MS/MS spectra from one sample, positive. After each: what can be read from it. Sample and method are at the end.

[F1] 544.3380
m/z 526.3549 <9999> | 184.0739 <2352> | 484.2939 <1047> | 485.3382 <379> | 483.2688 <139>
C28H51NO7P+; most likely C28H50NO7P as [M+H]+. No structure assigned. Some main peaks are unassigned, so the spectrum may be mixed. RT 6.7 min.

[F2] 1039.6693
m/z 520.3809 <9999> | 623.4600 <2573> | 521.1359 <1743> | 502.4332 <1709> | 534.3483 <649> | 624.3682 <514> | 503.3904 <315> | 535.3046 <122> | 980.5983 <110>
Ion formula probably C52H101N2O14P2+. This scan alone may not settle the call. Some main peaks are unassigned, so the spectrum may be mixed. RT 6.8 min.

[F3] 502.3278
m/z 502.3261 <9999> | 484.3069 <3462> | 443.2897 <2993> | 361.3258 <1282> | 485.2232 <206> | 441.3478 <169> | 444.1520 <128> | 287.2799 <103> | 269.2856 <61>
Ion formula probably C26H49NO6P+. This scan alone may not settle the call. RT 6.8 min.

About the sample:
Species: Homo sapiens
Method: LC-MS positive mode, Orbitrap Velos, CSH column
Extract: modified Folch chloroform/methanol
Material: plasma
Project: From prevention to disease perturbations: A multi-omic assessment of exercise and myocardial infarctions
